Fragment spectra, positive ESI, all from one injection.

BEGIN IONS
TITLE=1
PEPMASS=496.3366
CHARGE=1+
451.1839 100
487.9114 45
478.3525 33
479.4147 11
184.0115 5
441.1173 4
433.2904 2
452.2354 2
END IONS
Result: Ion formula probably C24H51NO7P+. Much of the strong signal is not assigned to this ion. RT 2.7 min.

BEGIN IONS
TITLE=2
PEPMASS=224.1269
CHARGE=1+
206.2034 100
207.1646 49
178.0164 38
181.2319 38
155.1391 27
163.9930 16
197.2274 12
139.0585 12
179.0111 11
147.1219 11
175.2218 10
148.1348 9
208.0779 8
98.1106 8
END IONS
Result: Ion formula C12H18NO3+; adduct and structure open. This scan alone may not settle the call. Much of the strong signal is not assigned to this ion. RT 2.7 min.

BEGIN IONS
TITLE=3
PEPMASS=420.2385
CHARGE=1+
291.0882 100 C12H19O6S+ from *c1ccc(OCCOCCOCCS(=O)(=O)O)cc1
153.0209 88 C4H9O4S+ from *CCOCCS(=O)(=O)O
121.0643 68 C8H9O+
197.0466 29 C6H13O5S+ from *CCOCCOCCS(=O)(=O)O
165.0902 17 C10H13O2+
108.9949 13 C2H5O3S+
233.1885 2
END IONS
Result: [M+NH4]+ of C20H34O6S, probably entsufon, CC(C)(C)CC(C)(C)c1ccc(OCCOCCOCCS(=O)(=O)O)cc1. Class: Benzene and substituted derivatives. RT 3.0 min.
Ranked candidates for C20H34O6S [M+NH4]+: entsufon, CC(C)(C)CC(C)(C)c1ccc(OCCOCCOCCS(=O)(=O)O)cc1 (0.81); other (0.19)

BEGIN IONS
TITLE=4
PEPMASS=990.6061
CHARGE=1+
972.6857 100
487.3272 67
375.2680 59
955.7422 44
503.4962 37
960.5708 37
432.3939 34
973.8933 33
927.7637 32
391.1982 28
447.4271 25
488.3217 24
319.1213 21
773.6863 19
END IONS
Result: Ion formula probably C58H90NO8P2+. Another ion of the same compound would help confirm this. RT 3.0 min.

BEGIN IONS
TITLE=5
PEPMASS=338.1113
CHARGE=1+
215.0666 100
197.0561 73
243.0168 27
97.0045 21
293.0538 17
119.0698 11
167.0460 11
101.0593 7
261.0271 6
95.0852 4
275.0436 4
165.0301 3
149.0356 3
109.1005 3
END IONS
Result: Mass differences fit C2H7N to 293.0538. Small ions: 119.0698 C5H11O3+, 101.0593 C5H9O2+. Ranked ion formulas (unconfirmed): C14H22NNaO5P+ (97% of fragment height). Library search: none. RT 3.2 min.

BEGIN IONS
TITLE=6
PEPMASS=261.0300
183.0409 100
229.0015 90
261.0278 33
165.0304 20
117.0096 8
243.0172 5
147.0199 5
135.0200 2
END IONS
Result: Likely metal adduct ion. RT 3.2 min.

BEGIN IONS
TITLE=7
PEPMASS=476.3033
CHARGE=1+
133.0853 100 C6H13O3+
128.9531 14
164.9205 13
177.1115 13 C8H17O4+
216.1691 10
187.1427 6
225.0418 6
356.7448 5
185.1267 5
231.0022 5
129.0419 5
156.9538 4
END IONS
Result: [M+NH4]+ of C20H42O11; best candidate, uncertain: decaethylene glycol, OCCOCCOCCOCCOCCOCCOCCOCCOCCOCCO. RT 3.4 min.
Ranked candidates for C20H42O11 [M+NH4]+: decaethylene glycol, OCCOCCOCCOCCOCCOCCOCCOCCOCCOCCO (0.70); other (0.30)

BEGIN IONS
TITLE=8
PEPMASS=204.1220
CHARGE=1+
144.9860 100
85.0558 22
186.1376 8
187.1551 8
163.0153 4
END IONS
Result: Ion formula probably C9H18NO4+. Much of the strong signal is not assigned to this ion. RT 3.4 min.

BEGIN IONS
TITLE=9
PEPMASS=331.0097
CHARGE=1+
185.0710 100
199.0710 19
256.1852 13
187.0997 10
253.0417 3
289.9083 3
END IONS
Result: Likely inorganic or metal-containing ion. This scan alone may not settle the call. RT 3.5 min.

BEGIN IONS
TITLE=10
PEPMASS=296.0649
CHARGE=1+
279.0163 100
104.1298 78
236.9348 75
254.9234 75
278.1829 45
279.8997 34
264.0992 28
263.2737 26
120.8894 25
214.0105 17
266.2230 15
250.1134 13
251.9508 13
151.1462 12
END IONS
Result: Ion formula probably C8H20KNO6P+. This scan alone may not settle the call. Much of the strong signal is not assigned to this ion. RT 3.5 min.

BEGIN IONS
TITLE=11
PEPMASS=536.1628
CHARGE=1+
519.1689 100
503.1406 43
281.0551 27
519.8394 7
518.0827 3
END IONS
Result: Likely siloxane background ion. This scan alone may not settle the call. RT 3.6 min.

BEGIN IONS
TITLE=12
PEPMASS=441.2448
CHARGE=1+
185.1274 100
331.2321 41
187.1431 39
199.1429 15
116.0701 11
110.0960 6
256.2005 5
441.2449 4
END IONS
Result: Small ions: 116.0701 C5H10NO2+, 110.0960 C7H12N+. Formula: undetermined. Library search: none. RT 3.8 min.

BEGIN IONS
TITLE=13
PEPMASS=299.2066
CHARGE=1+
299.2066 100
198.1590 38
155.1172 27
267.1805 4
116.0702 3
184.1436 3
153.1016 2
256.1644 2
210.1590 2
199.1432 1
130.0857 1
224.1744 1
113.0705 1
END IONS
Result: Mass differences fit CH4O to 267.1805. Ranked ion formulas (unconfirmed): C14H27N4O3+ (100% of fragment height). If right, neutral C14H26N4O3, [M+H]+. Assuming C14H27N4O3+: peaks explained: 267.1805 C13H23N4O2+, 256.1644 C12H22N3O3+, 210.1590 C11H20N3O+, 198.1590 C10H20N3O+, 184.1436 C9H18N3O+, 155.1172 C8H15N2O+, 153.1016 C8H13N2O+, 116.0702 C5H10NO2+. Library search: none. RT 3.8 min.

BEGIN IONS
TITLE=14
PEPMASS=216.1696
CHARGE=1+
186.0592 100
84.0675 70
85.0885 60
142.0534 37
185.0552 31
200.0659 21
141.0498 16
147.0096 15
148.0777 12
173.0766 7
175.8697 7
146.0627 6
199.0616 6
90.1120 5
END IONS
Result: Ion formula C10H22N3O2+; adduct and structure open. This scan alone may not settle the call. Much of the strong signal is not assigned to this ion. RT 3.8 min.

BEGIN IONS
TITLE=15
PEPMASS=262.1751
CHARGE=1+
262.1750 100 C11H24N3O4+ precursor
116.0701 94 C5H10NO2+ (loss of C6H14N2O2)
231.1524 64
117.0734 37
230.1487 36 C10H20N3O3+ (loss of CH4O)
199.1263 28
198.1226 22 C9H16N3O2+ (loss of C2H8O2)
130.0857 16 C6H12NO2+ (loss of C5H12N2O2)
131.0889 10
246.1520 8
245.1480 5 C11H21N2O4+ (loss of NH3)
133.0967 4
188.1475 3
187.1429 2
END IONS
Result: Ion formula probably C11H24N3O4+. This scan alone may not settle the call. RT 3.9 min.
Ranked candidates for C11H23N3O4 [M+H]+: COC(=O)NCCCCNCCCNC(=O)OC (in silico) (0.12); other (0.88)

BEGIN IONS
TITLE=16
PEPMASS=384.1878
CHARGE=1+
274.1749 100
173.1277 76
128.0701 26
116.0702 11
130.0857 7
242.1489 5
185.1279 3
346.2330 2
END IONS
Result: Small ions: 173.1277 C8H17N2O2+, 130.0857 C6H12NO2+, 128.0701 C6H10NO2+, 116.0702 C5H10NO2+. Formula: undetermined. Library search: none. RT 3.9 min.

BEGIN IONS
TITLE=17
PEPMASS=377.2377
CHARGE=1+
377.2378 100 C16H33N4O6+ precursor
116.0702 28 C5H10NO2+
187.1433 22 C9H19N2O2+ (loss of C7H14N2O4)
345.2120 14 C15H29N4O5+ (loss of CH4O)
313.1859 11 C14H25N4O4+ (loss of C2H8O2)
281.1595 9 C13H21N4O3+ (loss of C3H12O3)
155.1172 9 C8H15N2O+
245.1485 6 C11H21N2O4+ (loss of C5H12N2O2)
360.2121 2 C16H30N3O6+ (loss of NH3)
237.1700 2
213.1223 1
102.0547 1
END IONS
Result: [M+H]+ of C16H32N4O6; best candidate, uncertain: COC(=O)NCCCNCCCCN(CCCNC(=O)OC)C(=O)OC. RT 4.0 min.
Ranked candidates for C16H32N4O6 [M+H]+: COC(=O)NCCCNCCCCN(CCCNC(=O)OC)C(=O)OC (0.70); other (0.30)

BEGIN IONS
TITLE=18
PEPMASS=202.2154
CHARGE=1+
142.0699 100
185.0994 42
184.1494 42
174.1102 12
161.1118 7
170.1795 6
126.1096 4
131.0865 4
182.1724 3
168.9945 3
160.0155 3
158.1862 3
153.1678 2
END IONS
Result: Ion formula probably C12H28NO+. Much of the strong signal is not assigned to this ion. RT 4.1 min.

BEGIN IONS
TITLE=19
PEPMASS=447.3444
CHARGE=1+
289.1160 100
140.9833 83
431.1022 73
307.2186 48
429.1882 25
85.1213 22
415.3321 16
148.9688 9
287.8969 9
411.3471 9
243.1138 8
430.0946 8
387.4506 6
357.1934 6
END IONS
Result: Ion formula probably C28H47O4+. Much of the strong signal is not assigned to this ion. RT 4.2 min.

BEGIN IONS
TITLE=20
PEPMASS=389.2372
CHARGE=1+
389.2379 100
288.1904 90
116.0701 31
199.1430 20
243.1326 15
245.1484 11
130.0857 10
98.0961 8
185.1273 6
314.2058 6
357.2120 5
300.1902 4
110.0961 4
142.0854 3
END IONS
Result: Small ions: 130.0857 C6H12NO2+, 116.0701 C5H10NO2+, 98.0961 C6H12N+. Ranked ion formulas (unconfirmed): C17H33N4O6+ (100% of fragment height). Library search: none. RT 4.4 min.

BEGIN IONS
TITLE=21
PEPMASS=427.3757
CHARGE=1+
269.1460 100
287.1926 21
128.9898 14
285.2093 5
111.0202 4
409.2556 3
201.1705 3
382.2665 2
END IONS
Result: Ion formula C26H51O4+; adduct and structure open. This scan alone may not settle the call. Much of the strong signal is not assigned to this ion. RT 4.5 min.

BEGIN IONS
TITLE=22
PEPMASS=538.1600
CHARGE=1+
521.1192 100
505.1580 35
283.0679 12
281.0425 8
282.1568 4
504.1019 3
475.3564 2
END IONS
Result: Ranked ion formulas (unconfirmed): C25H27F3N3O5S+ (81% of fragment height). If right, neutral C25H26F3N3O5S, [M+H]+. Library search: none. RT 4.5 min.

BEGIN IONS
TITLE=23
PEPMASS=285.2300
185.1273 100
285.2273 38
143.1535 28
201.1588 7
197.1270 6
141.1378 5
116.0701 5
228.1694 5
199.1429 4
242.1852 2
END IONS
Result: Small ions: 143.1535 C8H19N2+, 141.1378 C8H17N2+. Formula: undetermined. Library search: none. RT 4.6 min.

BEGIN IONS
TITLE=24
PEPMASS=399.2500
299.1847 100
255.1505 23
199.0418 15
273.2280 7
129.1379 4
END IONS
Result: Ion formula C18H40O7P+; adduct and structure open. This scan alone may not settle the call. RT 4.7 min.

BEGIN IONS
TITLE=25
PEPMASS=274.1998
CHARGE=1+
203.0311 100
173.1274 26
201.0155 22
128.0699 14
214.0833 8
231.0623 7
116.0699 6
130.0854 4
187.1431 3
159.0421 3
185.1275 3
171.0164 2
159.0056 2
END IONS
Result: Small ions: 128.0699 C6H10NO2+, 116.0699 C5H10NO2+. Formula: undetermined. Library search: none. RT 4.8 min.

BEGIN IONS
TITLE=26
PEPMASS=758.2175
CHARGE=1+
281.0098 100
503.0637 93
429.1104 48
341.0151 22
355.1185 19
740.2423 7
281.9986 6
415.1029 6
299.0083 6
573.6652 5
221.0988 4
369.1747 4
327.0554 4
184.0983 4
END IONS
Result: Likely siloxane background ion. This scan alone may not settle the call. RT 4.9 min.

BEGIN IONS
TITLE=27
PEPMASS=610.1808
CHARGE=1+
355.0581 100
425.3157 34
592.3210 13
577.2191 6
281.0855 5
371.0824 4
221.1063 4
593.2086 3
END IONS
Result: Likely siloxane background ion. This scan alone may not settle the call. RT 5.2 min.

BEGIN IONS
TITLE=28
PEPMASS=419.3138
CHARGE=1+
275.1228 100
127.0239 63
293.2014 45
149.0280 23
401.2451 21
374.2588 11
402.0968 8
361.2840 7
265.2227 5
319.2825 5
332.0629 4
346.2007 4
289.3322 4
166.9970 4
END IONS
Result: Ion formula probably C26H43O4+. This scan alone may not settle the call. Much of the strong signal is not assigned to this ion. RT 5.2 min.

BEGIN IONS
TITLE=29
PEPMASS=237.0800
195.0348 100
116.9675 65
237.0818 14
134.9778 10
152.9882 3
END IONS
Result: Probably not a sample metabolite as such: calcium adduct ion, CaC8H21O3S+. RT 5.3 min.

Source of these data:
Sample origin: Mus musculus
Acquired on: LTQ Orbitrap Velos
Study design: Mouse lungs were collected after infection with wild-type H7N9 influenza virus, mutant H7N9 viruses or mock inoculum. Lipidomics was measured at 1, 2, 4 and 7 days post infection to follow the host lipid response over time.
Preparation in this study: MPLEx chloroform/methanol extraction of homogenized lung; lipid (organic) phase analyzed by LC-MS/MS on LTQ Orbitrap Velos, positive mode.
Time: 2 days
Material: lung
Method: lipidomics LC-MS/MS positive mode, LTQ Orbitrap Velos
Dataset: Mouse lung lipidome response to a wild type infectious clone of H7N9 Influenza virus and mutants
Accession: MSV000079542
